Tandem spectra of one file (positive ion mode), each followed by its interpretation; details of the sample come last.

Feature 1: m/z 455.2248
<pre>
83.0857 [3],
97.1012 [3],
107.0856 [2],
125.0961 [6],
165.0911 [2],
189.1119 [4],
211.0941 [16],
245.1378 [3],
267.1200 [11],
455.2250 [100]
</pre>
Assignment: Ion formula probably C21H36NaO9+. It comes off at 180 s.
Peaks:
  m/z 455.2250 C21H36NaO9+ precursor
  m/z 267.1200 C12H20NaO5+
  m/z 245.1378 C12H21O5+
  m/z 211.0941 C9H16NaO4+
  m/z 189.1119 C9H17O4+
  m/z 165.0911 C10H13O2+
  m/z 107.0856 C8H11+
  m/z 97.1012 C7H13+
  m/z 83.0857 C6H11+

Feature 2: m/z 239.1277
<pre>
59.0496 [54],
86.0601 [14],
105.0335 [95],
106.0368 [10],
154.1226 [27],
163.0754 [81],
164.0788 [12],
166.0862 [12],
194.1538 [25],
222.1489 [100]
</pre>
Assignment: C13H19O4+; most likely C13H18O4 as [M+H]+. No structure assigned. It comes off at 181 s.
Peaks:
  m/z 163.0754 C10H11O2+
  m/z 105.0335 C7H5O+
  m/z 59.0496 C3H7O+
Structure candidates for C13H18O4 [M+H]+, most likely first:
  1-(2-hydroxypropoxy)propan-2-yl benzoate, CC(O)COCC(C)OC(=O)c1ccccc1 10%
  none of these 90%

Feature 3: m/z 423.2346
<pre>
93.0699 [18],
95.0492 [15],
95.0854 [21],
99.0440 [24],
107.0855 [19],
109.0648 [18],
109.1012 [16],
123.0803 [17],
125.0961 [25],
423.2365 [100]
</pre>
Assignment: C21H36NaO7+; most likely C21H36O7 as [M+Na]+. No structure assigned. This scan alone may not settle the call. It comes off at 181 s.
Peaks:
  m/z 423.2365 C21H36NaO7+ precursor
  m/z 109.1012 C8H13+
  m/z 109.0648 C7H9O+
  m/z 107.0855 C8H11+
  m/z 99.0440 C5H7O2+
  m/z 95.0854 C7H11+
  m/z 95.0492 C6H7O+
  m/z 93.0699 C7H9+

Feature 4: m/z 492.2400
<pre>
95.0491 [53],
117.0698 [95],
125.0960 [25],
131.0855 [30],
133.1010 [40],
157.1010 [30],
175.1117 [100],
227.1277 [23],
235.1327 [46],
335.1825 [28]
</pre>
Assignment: C22H38NO11+; most likely C22H34O11 as [M+NH4]+. No structure assigned. It comes off at 182 s.
Peaks:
  m/z 235.1327 C14H19O3+
  m/z 227.1277 C12H19O4+
  m/z 175.1117 C12H15O+
  m/z 157.1010 C12H13+
  m/z 133.1010 C10H13+
  m/z 131.0855 C10H11+
  m/z 117.0698 C9H9+
  m/z 95.0491 C6H7O+

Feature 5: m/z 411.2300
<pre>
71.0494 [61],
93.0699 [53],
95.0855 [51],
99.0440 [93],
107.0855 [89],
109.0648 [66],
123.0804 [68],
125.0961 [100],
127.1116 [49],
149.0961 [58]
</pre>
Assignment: Formula candidates: C29H31O2+ 0.14. Small ions: 107.0855 C8H11+, 95.0855 C7H11+, 93.0699 C7H9+, 71.0494 C4H7O+. It comes off at 182 s.

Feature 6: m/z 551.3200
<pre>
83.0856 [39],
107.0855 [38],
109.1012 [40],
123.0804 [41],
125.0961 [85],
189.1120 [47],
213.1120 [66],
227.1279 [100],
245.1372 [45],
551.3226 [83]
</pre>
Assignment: Ion formula probably C30H47O9+. Another ion of the same compound would help confirm this. It comes off at 182 s.
Peaks:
  m/z 551.3226 C30H47O9+ precursor
  m/z 245.1372 C12H21O5+
  m/z 227.1279 C12H19O4+
  m/z 213.1120 C11H17O4+
  m/z 189.1120 C9H17O4+
  m/z 109.1012 C8H13+
  m/z 107.0855 C8H11+
  m/z 83.0856 C6H11+

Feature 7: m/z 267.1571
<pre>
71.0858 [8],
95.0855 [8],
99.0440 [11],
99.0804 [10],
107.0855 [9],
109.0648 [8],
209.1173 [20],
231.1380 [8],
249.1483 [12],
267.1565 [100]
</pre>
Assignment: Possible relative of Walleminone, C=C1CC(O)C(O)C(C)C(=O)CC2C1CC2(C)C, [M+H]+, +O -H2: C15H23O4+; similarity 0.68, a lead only. Formula candidates: C15H23O4+ 0.81. If C15H23O4+: fragment formulas: 249.1483 C15H21O3+, 231.1380 C15H19O2+, 209.1173 C12H17O3+, 109.0648 C7H9O+, 107.0855 C8H11+, 99.0804 C6H11O+, 99.0440 C5H7O2+, 95.0855 C7H11+, 71.0858 C5H11+. It comes off at 182 s.

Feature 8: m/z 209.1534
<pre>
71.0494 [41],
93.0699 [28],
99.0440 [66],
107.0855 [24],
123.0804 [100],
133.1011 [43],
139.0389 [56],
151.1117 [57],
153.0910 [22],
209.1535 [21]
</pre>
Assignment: C13H21O2+; most likely C13H20O2 as [M+H]+. No structure assigned. It comes off at 183 s.
Peaks:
  m/z 209.1535 C13H21O2+ precursor
  m/z 153.0910 C9H13O2+
  m/z 151.1117 C10H15O+
  m/z 133.1011 C10H13+
  m/z 107.0855 C8H11+
  m/z 99.0440 C5H7O2+
  m/z 93.0699 C7H9+
  m/z 71.0494 C4H7O+
Structure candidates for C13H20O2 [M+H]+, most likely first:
  CC(=O)C=CC12OC1(C)CCCC2(C)C 11%
  3,5,5-trimethyl-4-(3-oxobutyl)cyclohex-2-en-1-one, CC(=O)CCC1C(C)=CC(=O)CC1(C)C 9%
  none of these 80%

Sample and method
Organism or sample type: Homo sapiens
Instrument: Q Exactive
Extract: ethanol-water (9:1)
Method: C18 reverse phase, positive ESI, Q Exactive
Material: oral cavity swab
Time: day 5
